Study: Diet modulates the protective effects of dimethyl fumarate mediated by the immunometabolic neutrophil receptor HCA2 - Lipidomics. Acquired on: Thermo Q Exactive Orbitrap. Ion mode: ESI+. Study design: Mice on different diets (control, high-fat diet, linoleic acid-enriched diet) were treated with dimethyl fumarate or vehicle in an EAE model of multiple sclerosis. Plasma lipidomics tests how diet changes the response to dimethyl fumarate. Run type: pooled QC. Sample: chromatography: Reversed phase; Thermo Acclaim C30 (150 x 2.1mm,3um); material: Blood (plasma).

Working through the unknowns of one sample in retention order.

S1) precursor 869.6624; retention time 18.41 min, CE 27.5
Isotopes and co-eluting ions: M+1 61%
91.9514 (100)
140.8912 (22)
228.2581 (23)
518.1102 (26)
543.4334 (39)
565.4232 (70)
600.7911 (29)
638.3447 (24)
Ion formula C55H90NaO6+; adduct and structure open. Another ion of the same compound would help confirm this.

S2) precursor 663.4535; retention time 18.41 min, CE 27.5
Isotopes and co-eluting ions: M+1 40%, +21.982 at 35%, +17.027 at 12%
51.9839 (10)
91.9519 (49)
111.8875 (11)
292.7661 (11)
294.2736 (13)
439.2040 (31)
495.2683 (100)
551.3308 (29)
Likely Tris(2,4-di-tert-butylphenyl)phosphate, CC(C)(C)c1ccc(OP(=O)(Oc2ccc(C(C)(C)C)cc2C(C)(C)C)Oc2ccc(C(C)(C)C)cc2C(C)(C)C)c(C(C)(C)C)c1 (C42H63O4P, [M+H]+).
Peak assignments: 551.3308 C34H48O4P+; 495.2683 C30H40O4P+; 439.2040 C26H32O4P+
Structure candidates for C42H63O4P [M+H]+, most likely first: Tris(2,4-di-tert-butylphenyl)phosphate, CC(C)(C)c1ccc(OP(=O)(Oc2ccc(C(C)(C)C)cc2C(C)(C)C)Oc2ccc(C(C)(C)C)cc2C(C)(C)C)c(C(C)(C)C)c1 0.75; tris(3,5-ditert-butylphenyl) phosphate, CC(C)(C)c1cc(OP(=O)(Oc2cc(C(C)(C)C)cc(C(C)(C)C)c2)Oc2cc(C(C)(C)C)cc(C(C)(C)C)c2)cc(C(C)(C)C)c1 0.04; something else 0.21

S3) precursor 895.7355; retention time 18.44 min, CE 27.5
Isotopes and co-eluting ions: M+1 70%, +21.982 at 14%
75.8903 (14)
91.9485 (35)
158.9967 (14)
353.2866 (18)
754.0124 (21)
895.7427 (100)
Ion formula C55H100NaO7+; adduct and structure open. A better scan would help confirm this.

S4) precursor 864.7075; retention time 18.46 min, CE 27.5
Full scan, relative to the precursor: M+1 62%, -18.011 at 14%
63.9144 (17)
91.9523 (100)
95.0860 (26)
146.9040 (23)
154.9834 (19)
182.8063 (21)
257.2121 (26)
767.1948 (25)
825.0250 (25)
Ion formula C55H94NO6+; adduct and structure open. A better scan would help confirm this. Much of the strong signal is not assigned to this ion.

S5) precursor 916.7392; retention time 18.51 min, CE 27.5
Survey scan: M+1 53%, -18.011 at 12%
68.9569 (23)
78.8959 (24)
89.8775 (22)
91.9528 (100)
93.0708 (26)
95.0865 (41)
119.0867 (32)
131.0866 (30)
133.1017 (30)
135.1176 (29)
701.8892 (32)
Best ion formula, uncertain: C59H98NO6+. Much of the strong signal is not assigned to this ion.

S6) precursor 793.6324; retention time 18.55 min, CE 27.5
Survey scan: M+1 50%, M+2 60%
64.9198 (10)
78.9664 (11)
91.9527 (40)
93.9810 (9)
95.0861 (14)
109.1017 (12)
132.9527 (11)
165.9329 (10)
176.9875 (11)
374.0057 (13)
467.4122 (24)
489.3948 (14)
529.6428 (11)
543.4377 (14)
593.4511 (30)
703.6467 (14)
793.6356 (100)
Ion formula C49H86NaO6+; adduct and structure open. Another ion of the same compound would help confirm this.

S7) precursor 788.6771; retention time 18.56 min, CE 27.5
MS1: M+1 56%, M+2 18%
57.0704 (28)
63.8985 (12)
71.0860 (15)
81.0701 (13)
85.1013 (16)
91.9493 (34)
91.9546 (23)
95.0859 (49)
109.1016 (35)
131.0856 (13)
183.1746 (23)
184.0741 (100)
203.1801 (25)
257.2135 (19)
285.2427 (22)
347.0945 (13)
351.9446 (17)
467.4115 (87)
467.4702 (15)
No annotation.

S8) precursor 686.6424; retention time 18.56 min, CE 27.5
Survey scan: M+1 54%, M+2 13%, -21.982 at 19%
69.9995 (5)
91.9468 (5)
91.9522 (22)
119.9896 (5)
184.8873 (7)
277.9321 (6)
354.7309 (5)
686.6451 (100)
Reads as inorganic or metal-containing ion.

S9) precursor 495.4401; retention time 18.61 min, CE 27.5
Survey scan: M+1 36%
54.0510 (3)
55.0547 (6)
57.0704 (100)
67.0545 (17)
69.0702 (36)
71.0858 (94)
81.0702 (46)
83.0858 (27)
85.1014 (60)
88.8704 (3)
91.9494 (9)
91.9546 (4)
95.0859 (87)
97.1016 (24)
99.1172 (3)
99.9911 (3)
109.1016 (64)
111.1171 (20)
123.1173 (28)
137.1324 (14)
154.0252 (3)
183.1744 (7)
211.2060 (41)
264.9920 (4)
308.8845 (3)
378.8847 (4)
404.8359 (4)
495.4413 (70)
Best ion formula, uncertain: C31H59O4+.
Peak assignments: 495.4413 C31H59O4+ precursor; 211.2060 C14H27O+; 183.1744 C12H23O+; 137.1324 C10H17+; 123.1173 C9H15+; 111.1171 C8H15+; 109.1016 C8H13+; 97.1016 C7H13+; 95.0859 C7H11+; 85.1014 C6H13+; 83.0858 C6H11+; 81.0702 C6H9+; 71.0858 C5H11+; 69.0702 C5H9+; 67.0545 C5H7+; 57.0704 C4H9+; 55.0547 C4H7+

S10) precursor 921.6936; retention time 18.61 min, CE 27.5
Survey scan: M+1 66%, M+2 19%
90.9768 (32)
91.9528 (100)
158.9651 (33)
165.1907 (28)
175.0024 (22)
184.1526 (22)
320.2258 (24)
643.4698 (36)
Best ion formula, uncertain: C59H94NaO6+. A better scan would help confirm this.

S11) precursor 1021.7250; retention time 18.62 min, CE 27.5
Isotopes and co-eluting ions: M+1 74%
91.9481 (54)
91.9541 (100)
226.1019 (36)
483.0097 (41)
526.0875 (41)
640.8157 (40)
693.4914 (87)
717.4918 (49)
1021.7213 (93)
Ion formula C67H98NaO6+; adduct and structure open. Another ion of the same compound would help confirm this. Much of the strong signal is not assigned to this ion.

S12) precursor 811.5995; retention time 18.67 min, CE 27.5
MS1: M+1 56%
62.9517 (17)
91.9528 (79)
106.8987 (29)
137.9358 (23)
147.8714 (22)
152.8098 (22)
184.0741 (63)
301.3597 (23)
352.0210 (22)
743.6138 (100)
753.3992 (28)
Best ion formula, uncertain: C46H85NO8P+. The selected precursor is its M+1 isotope peak.

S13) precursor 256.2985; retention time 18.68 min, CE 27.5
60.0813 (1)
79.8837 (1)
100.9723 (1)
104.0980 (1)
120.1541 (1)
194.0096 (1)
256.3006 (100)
Best ion formula, uncertain: C17H38N+.

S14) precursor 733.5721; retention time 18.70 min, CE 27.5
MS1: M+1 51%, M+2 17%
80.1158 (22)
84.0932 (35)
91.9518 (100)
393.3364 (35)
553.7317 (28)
Ion formula C43H82KO6+; adduct and structure open. Another ion of the same compound would help confirm this. Much of the strong signal is not assigned to this ion.

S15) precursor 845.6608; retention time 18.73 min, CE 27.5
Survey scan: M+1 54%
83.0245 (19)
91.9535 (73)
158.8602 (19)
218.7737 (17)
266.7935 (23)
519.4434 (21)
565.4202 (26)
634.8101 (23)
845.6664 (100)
Ion formula C53H90NaO6+; adduct and structure open. Another ion of the same compound would help confirm this. Much of the strong signal is not assigned to this ion.

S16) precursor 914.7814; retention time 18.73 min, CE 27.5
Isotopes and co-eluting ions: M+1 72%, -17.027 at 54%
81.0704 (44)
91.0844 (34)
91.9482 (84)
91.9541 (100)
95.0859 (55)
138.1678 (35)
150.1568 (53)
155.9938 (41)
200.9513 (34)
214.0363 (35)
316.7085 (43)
Ion formula C57H104NO7+; adduct and structure open. A better scan would help confirm this. Much of the strong signal is not assigned to this ion.

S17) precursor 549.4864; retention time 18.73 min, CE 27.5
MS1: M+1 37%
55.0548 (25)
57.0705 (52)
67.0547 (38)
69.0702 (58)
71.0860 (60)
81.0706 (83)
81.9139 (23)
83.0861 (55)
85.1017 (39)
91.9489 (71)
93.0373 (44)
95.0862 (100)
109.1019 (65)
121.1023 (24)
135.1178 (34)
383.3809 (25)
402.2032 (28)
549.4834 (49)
Best ion formula, uncertain: C35H65O4+.
Peak assignments: 549.4834 C35H65O4+ precursor; 135.1178 C10H15+; 121.1023 C9H13+; 109.1019 C8H13+; 95.0862 C7H11+; 85.1017 C6H13+; 83.0861 C6H11+; 81.0706 C6H9+; 71.0860 C5H11+; 69.0702 C5H9+; 67.0547 C5H7+; 57.0705 C4H9+; 55.0548 C4H7+

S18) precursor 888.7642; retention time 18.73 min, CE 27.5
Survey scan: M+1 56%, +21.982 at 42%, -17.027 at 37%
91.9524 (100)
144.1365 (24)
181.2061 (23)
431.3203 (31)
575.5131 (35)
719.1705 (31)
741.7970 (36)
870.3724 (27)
Ion formula C55H102NO7+; adduct and structure open. A better scan would help confirm this. Much of the strong signal is not assigned to this ion.

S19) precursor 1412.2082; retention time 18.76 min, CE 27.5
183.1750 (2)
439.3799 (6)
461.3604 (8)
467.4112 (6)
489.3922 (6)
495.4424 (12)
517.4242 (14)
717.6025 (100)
Best ion formula, uncertain: C86H164NaO12+. Much of the strong signal is not assigned to this ion.
